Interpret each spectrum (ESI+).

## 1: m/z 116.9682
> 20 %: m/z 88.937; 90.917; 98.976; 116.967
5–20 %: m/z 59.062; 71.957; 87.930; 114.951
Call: Likely inorganic or metal-containing ion. Elutes at 2.3 min.

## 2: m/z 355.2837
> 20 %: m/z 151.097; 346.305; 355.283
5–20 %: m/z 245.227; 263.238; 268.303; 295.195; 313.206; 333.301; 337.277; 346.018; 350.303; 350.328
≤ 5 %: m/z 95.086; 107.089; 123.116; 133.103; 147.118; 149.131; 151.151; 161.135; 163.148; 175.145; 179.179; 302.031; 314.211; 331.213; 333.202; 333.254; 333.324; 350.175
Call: Tentatively the lipid MG 18:2 (C21H38O4, [M+H]+). Elutes at 2.3 min.

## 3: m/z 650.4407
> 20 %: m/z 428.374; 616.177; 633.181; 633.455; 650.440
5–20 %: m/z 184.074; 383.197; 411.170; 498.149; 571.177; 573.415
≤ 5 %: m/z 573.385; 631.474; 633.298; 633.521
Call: Best ion formula, uncertain: C33H65NO9P+. Much of the strong signal is not assigned to this ion. Elutes at 2.3 min.

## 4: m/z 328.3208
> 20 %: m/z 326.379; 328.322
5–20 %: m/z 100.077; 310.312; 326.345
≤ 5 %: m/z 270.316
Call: Best ion formula, uncertain: C20H42NO2+. Elutes at 2.4 min.

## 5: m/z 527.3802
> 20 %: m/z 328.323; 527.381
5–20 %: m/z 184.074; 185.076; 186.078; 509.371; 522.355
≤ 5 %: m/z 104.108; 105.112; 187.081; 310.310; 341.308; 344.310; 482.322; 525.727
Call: Neutral losses: H2O to 509.371. Low-mass fragments fit 104.108 C5H14NO+. No formula scored well. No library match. Elutes at 2.4 min.

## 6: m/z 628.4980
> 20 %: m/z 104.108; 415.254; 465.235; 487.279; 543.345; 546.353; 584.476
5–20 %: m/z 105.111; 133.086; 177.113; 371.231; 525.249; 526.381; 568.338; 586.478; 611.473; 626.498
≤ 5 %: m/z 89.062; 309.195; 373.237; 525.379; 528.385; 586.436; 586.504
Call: Best ion formula, uncertain: C32H70NO10+. This scan alone may not settle the call. Elutes at 2.4 min.

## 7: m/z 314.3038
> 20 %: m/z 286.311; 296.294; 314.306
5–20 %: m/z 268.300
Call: Ion C19H40NO2+, likely [M+H]+ of C19H39NO2; structure open. Elutes at 2.9 min.
Peaks: 314.306 = C19H40NO2+ precursor | 296.294 = C19H38NO+ (H2O lost) | 286.311 = C18H40NO+ (CO lost) | 268.300 = C18H38N+ (CH2O2 lost)

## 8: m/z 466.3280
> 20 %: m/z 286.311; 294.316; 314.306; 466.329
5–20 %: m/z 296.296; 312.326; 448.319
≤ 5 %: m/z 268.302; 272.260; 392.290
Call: Ion C23H49NO6P+, likely [M+H]+ of C23H48NO6P; structure open. Likely class: Glycerophospholipids. This scan alone may not settle the call. Elutes at 2.9 min.
Peaks: 466.329 = C23H49NO6P+ precursor | 448.319 = C23H47NO5P+ (H2O lost) | 314.306 = C19H40NO2+ | 312.326 = C20H42NO+ | 296.296 = C19H38NO+ | 294.316 = C20H40N+ | 286.311 = C18H40NO+ | 272.260 = C16H34NO2+ | 268.302 = C18H38N+

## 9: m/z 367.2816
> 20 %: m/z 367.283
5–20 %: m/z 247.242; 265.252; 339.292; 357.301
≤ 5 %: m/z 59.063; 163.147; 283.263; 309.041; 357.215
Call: Composition C20H40NaO4+; not identified further. This ion alone may not settle the call. Elutes at 3.1 min.

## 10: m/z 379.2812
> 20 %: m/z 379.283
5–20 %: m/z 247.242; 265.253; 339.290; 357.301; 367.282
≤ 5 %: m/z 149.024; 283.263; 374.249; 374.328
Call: Best ion formula, uncertain: C21H40NaO4+. Elutes at 3.1 min.
Peaks: 379.283 = C21H40NaO4+ precursor | 283.263 = C18H35O2+ (C3H5NaO2 lost) | 265.253 = C18H33O+ | 247.242 = C18H31+

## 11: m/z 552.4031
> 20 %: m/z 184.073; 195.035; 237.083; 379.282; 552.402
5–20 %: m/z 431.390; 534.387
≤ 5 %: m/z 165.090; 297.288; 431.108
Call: Ion C28H59NO7P+, likely [M+H]+ of C28H58NO7P; structure open. Elutes at 3.1 min.

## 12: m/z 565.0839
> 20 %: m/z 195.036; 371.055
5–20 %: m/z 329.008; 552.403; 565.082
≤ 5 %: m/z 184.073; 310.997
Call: Formula candidates: C16H27N2O16P2+, score 0.38. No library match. Elutes at 3.1 min.

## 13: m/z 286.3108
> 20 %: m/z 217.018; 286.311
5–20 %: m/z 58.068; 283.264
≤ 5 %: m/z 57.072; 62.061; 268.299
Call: Best ion formula, uncertain: C18H40NO+. Elutes at 3.2 min.

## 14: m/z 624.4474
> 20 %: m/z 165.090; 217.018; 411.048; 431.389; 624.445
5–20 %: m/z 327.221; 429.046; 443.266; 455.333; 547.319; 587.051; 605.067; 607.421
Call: Ion C35H62NO8+, likely [M+NH4]+ of C35H58O8; structure open. Elutes at 3.2 min.

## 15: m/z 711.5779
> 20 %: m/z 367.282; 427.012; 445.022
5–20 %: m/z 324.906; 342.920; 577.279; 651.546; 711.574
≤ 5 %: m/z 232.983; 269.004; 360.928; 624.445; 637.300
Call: Best ion formula, uncertain: C40H80NaO8+. Elutes at 3.2 min.

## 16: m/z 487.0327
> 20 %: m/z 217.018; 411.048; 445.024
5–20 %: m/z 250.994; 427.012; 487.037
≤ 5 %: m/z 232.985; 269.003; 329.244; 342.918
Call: Neutral losses: C2H2O to 445.024, C2H4O2 to 427.012. No formula scored well. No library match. Elutes at 3.3 min.

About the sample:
Sample origin: Mus musculus
Study design: Agouti mouse dams were fed control, Mediterranean or western diets before and during pregnancy and lactation. Plasma lipidomics of offspring at about 10 months of age tests whether prenatal diet changes lipid composition and metabolic risk.
Treatment: control diet (maternal)
Time: 10.4 months of age
Material: plasma
Method: QTOF positive mode
Project: Metabolomics Workbench ST000779 - GNPS - Lipidomics pilot project for mice exposure to bisphenol A and high fat diets
